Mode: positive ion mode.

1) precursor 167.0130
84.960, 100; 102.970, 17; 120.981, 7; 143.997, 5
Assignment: Likely inorganic or metal-containing ion. Observed at 2.8 min.

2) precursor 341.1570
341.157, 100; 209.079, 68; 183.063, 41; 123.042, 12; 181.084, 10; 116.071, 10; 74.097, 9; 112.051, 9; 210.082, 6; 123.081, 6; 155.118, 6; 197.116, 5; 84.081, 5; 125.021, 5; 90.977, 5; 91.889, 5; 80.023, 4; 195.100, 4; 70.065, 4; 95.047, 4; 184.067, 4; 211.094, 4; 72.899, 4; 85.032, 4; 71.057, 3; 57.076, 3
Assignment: Ion C15H26NaO7+, likely [M+Na]+ of C15H26O7; structure open. Observed at 2.9 min.
Assigned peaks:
95.047: C4H8NaO+
123.042: C5H8NaO2+
123.081: C8H11O+
125.021: C4H6NaO3+
181.084: C8H14NaO3+ (loss of C7H12O4)
183.063: C7H12NaO4+ (loss of C8H14O3)
195.100: C9H16NaO3+ (loss of C6H10O4)
197.116: C9H18NaO3+ (loss of C6H8O4)
209.079: C9H14NaO4+ (loss of C6H12O3)
211.094: C9H16NaO4+ (loss of C6H10O3)
341.157: precursor

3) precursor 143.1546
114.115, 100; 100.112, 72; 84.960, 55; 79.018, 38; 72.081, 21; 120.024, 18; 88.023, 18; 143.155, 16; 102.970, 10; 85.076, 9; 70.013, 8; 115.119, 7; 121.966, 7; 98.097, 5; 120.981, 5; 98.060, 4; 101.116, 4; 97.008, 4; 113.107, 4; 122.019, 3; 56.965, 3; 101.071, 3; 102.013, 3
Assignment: Ion C8H19N2+, likely [M+H]+ of C8H18N2; structure open. Observed at 2.9 min.
Assigned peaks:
72.081: C4H10N+ (loss of C4H9N)
85.076: C4H9N2+ (loss of C4H10)
98.097: C6H12N+ (loss of C2H7N)
100.112: C6H14N+ (loss of C2H5N)
143.155: precursor

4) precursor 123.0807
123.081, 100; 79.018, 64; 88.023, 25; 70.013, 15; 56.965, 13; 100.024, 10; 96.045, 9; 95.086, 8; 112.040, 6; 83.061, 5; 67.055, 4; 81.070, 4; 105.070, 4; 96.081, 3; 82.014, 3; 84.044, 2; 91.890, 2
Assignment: Ion C8H11O+, likely [M+H]+ of C8H10O; structure open. Observed at 2.9 min.

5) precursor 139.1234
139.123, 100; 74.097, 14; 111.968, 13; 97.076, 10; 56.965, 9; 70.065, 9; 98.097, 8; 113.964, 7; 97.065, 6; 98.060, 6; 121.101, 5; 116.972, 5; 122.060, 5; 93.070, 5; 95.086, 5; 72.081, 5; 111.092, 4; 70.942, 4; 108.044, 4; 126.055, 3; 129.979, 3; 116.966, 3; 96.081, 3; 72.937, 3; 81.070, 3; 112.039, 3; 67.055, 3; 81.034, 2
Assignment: Tentative composition C8H15N2+. The call may need more than this one scan. Observed at 2.9 min.

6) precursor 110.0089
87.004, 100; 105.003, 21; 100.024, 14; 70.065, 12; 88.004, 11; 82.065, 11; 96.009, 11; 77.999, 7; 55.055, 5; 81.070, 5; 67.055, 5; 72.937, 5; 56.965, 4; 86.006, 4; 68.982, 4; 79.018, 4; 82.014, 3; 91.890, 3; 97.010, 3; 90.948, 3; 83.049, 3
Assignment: Probably not a sample metabolite as such: magnesium adduct ion, MgC3H4NO2+. Observed at 3.0 min.

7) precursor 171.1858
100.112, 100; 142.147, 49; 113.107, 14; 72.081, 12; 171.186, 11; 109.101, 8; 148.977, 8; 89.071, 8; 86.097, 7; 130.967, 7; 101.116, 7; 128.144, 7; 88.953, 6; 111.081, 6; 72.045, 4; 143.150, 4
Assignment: Ion C10H23N2+, likely [M+H]+ of C10H22N2; structure open. Observed at 3.0 min.
Assigned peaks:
72.081: C4H10N+ (loss of C6H13N)
86.097: C5H12N+ (loss of C5H11N)
100.112: C6H14N+ (loss of C4H9N)
113.107: C6H13N2+ (loss of C4H10)
128.144: C8H18N+ (loss of C2H5N)
171.186: precursor
Structure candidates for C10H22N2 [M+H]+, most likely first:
17% N,N,N',N'-tetraethylethene-1,2-diamine, CCN(C=CN(CC)CC)CC
83% other

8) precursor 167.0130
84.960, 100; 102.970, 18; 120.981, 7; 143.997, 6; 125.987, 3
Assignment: Likely inorganic or metal-containing ion. Observed at 3.0 min.

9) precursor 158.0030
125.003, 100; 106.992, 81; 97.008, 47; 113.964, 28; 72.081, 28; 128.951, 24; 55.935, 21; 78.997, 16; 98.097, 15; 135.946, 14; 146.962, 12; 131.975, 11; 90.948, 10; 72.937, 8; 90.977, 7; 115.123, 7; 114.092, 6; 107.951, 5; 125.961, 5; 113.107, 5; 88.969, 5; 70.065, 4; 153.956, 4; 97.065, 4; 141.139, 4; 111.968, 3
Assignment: No confident formula. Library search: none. Observed at 3.0 min.

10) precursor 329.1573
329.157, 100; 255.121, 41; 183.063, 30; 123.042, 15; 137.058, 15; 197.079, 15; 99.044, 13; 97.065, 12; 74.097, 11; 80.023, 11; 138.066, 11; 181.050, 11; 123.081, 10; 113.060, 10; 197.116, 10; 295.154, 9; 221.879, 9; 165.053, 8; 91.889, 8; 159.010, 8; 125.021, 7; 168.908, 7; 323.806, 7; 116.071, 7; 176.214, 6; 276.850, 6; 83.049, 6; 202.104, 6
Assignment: Ion C14H26NaO7+, likely [M+Na]+ of C14H26O7; structure open. This scan alone may not settle the call. Observed at 3.0 min.
Assigned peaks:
83.049: C5H7O+
97.065: C6H9O+
99.044: C5H7O2+
113.060: C6H9O2+
123.042: C5H8NaO2+
123.081: C8H11O+
125.021: C4H6NaO3+
137.058: C6H10NaO2+ (loss of C8H16O5)
165.053: C7H10NaO3+ (loss of C7H16O4)
183.063: C7H12NaO4+ (loss of C7H14O3)
197.079: C8H14NaO4+ (loss of C6H12O3)
197.116: C9H18NaO3+ (loss of C5H8O4)
255.121: C11H20NaO5+ (loss of C3H6O2)
329.157: precursor

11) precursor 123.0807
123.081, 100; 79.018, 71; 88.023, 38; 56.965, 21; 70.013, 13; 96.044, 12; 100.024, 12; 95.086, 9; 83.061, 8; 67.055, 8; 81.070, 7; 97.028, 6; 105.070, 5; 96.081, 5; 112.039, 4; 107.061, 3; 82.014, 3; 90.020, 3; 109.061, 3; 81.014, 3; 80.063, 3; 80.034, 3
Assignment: Ion C8H11O+, likely [M+H]+ of C8H10O; structure open. Observed at 3.1 min.

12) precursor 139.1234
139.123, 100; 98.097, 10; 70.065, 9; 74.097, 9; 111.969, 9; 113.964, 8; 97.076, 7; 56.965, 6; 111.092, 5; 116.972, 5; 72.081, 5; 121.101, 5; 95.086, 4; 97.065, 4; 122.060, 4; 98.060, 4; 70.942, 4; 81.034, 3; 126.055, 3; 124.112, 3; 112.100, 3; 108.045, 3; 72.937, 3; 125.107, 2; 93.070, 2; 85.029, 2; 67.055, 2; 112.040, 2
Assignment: Tentative composition C8H15N2+. The call may need more than this one scan. Observed at 3.1 min.

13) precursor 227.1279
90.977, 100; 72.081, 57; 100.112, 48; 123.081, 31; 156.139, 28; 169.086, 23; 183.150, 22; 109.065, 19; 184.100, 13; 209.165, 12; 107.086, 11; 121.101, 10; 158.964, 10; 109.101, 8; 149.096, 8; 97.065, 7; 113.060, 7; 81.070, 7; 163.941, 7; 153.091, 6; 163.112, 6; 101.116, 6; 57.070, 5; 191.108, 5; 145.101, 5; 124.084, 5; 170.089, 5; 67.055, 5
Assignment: Ion formula C12H19O4+; adduct and structure open. This scan alone may not settle the call. Some main peaks are unassigned, so the spectrum may be mixed. Observed at 3.1 min.

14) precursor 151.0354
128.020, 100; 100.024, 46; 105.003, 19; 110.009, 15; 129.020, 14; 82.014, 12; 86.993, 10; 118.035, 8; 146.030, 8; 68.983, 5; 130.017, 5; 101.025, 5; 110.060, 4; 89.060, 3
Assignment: Probably not a sample metabolite as such: magnesium adduct ion, MgC5H7N2O2+. Observed at 3.1 min.

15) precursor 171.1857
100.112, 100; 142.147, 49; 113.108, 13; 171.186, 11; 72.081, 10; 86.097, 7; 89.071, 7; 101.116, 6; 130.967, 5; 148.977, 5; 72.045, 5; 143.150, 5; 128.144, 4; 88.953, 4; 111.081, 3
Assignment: Ion C10H23N2+, likely [M+H]+ of C10H22N2; structure open. Observed at 3.2 min.
Assigned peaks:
72.081: C4H10N+ (loss of C6H13N)
86.097: C5H12N+ (loss of C5H11N)
100.112: C6H14N+ (loss of C4H9N)
113.108: C6H13N2+ (loss of C4H10)
128.144: C8H18N+ (loss of C2H5N)
171.186: precursor
Structure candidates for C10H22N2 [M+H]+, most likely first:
17% N,N,N',N'-tetraethylethene-1,2-diamine, CCN(C=CN(CC)CC)CC
83% other

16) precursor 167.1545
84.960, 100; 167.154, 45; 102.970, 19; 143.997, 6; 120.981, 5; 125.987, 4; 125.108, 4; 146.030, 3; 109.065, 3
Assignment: Tentative composition C10H19N2+. The call may need more than this one scan. Some main peaks are unassigned, so the spectrum may be mixed. Observed at 3.2 min.

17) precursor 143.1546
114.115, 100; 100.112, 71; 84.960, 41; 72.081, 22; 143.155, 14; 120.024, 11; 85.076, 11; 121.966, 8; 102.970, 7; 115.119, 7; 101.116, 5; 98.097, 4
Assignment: Ion C8H19N2+, likely [M+H]+ of C8H18N2; structure open. Observed at 3.3 min.
Assigned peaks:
72.081: C4H10N+ (loss of C4H9N)
85.076: C4H9N2+ (loss of C4H10)
100.112: C6H14N+ (loss of C2H5N)
143.155: precursor

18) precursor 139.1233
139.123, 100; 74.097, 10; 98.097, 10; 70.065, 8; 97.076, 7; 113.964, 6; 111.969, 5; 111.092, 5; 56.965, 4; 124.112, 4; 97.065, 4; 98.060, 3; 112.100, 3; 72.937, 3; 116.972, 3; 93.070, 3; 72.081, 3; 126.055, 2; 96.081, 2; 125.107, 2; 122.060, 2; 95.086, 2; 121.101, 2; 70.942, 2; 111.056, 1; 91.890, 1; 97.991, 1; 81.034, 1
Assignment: Tentative composition C8H15N2+. This scan alone may not settle the call. Observed at 3.4 min.
Assigned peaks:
70.065: C4H8N+ (loss of C4H7N)
72.081: C4H10N+ (loss of C4H5N)
74.097: C4H12N+ (loss of C4H3N)
93.070: C7H9+ (loss of CH6N2)
95.086: C7H11+ (loss of CH4N2)
96.081: C6H10N+ (loss of C2H5N)
97.076: C5H9N2+ (loss of C3H6)
98.097: C6H12N+ (loss of C2H3N)
111.092: C6H11N2+ (loss of C2H4)
125.107: C7H13N2+ (loss of CH2)
139.123: precursor

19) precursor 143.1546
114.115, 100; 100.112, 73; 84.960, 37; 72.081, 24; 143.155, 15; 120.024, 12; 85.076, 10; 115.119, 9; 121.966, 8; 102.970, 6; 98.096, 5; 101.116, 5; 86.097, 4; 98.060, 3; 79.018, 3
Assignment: Ion C8H19N2+, likely [M+H]+ of C8H18N2; structure open. Observed at 3.5 min.
Assigned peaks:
72.081: C4H10N+ (loss of C4H9N)
85.076: C4H9N2+ (loss of C4H10)
98.096: C6H12N+ (loss of C2H7N)
100.112: C6H14N+ (loss of C2H5N)
143.155: precursor

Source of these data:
Organism or sample type: Mus musculus
Acquired on: Q Exactive
Preparation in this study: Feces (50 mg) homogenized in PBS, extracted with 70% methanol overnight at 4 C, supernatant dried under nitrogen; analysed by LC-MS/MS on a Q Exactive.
Sample: material: feces; treatment: mono-colonized with Akkermansia muciniphila
Dataset: Mono-Colonized GF Reporter Mice
